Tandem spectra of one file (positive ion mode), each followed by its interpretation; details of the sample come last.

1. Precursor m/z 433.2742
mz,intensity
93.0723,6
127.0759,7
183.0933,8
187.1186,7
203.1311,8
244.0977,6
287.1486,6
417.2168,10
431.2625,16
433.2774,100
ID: Low-mass fragments fit 127.0759 C7H11O2+. No formula scored well. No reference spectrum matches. RT = 241 s

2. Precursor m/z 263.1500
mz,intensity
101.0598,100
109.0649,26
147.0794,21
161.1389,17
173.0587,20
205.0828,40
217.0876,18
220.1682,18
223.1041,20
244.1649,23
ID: No formula scored well. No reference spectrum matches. RT = 245 s

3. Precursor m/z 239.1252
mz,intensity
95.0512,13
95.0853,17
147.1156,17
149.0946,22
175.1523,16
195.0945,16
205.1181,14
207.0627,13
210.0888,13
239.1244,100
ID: Ion formula C11H20NaO4+; adduct and structure open. Another ion of the same compound would help confirm this. Much of the strong signal is not assigned to this ion. RT = 249 s

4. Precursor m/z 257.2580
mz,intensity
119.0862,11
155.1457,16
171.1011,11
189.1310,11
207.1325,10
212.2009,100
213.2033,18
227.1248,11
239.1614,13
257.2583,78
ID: Mass differences fit C2H7N to 212.2009. No formula scored well. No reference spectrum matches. RT = 255 s

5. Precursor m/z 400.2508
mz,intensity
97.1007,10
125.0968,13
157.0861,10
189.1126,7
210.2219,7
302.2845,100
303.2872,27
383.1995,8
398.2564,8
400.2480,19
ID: Low-mass fragments fit 125.0968 C8H13O+, 97.1007 C7H13+. Tentative formulas, best first: C21H38NO4S+ (67% of fragment height). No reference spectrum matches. RT = 256 s

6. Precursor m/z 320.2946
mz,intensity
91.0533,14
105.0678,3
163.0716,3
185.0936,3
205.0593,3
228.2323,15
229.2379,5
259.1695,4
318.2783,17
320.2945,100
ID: Fragment formulas: 228.2323 C14H30NO+, 91.0533 C7H7+. Best ion formula, uncertain: C21H38NO+. RT = 262 s

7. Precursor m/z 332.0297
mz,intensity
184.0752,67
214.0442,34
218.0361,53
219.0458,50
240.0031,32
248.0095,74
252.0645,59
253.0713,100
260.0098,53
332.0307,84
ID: Tentative formulas, best first: C12H15ClN3O2S2+ (88% of fragment height). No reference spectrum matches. RT = 262 s

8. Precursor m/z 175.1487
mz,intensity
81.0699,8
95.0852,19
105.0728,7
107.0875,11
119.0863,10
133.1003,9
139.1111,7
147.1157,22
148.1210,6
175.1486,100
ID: Mass differences fit C4H8 to 119.0863. Main product ions: 133.1003 C10H13+, 119.0863 C9H11+, 95.0852 C7H11+, 81.0699 C6H9+. Ion formula C13H19+; adduct and structure open. RT = 272 s

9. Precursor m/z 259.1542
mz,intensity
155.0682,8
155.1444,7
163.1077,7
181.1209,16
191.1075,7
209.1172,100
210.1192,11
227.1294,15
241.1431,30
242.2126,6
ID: Mass differences fit H2O to 241.1431. Tentative formulas, best first: C13H23O5+ (37% of fragment height). If right, neutral C13H22O5, [M+H]+. Assuming C13H23O5+: assigned ions: 241.1431 C13H21O4+, 209.1172 C12H17O3+, 191.1075 C12H15O2+. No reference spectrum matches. RT = 273 s

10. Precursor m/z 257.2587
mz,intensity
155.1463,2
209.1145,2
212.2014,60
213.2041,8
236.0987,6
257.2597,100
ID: Mass differences fit C2H7N to 212.2014. Tentative formulas, best first: C15H33N2O+ (34% of fragment height). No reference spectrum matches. RT = 278 s

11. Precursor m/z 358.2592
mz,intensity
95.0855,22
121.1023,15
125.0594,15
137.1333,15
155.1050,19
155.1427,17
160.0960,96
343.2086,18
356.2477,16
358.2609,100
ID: Best ion formula, uncertain: C19H36NO5+. RT = 288 s

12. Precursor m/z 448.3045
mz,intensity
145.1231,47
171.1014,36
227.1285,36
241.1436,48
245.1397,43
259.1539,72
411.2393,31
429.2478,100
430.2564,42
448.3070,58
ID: Low-mass fragments fit 145.1231 C8H17O2+. No formula scored well. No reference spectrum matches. RT = 289 s

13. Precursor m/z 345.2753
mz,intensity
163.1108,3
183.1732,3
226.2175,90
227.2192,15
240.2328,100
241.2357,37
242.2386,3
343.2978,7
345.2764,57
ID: Assigned ions: 240.2328 C15H30NO+, 226.2175 C14H28NO+. Best ion formula, uncertain: C18H37N2O4+. (p = 0.52). RT = 295 s

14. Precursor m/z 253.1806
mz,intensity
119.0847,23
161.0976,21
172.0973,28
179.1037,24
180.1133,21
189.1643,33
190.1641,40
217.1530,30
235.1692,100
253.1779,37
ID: Mass differences fit H2O to 235.1692, CH2O2 + H2O to 189.1643. Assigned ions: 235.1692 C15H23O2+, 189.1643 C14H21+, 119.0847 C9H11+. Ion formula C15H25O3+; adduct and structure open. Much of the strong signal is not assigned to this ion. RT = 295 s

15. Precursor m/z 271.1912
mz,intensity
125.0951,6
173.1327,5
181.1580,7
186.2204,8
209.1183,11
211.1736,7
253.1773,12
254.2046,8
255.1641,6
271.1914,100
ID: Main product ions: 209.1183 C12H17O3+, 181.1580 C12H21O+. Ion C15H27O4+, likely [M+H]+ of C15H26O4; structure open. RT = 296 s

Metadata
Listed for the study as a whole: Homo sapiens, environmental samples
Instrument: maXis
Preparation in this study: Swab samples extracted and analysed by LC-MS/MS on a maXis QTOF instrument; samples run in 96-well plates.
Material: house floor surface
Data set: Amazon skin and environmental samples
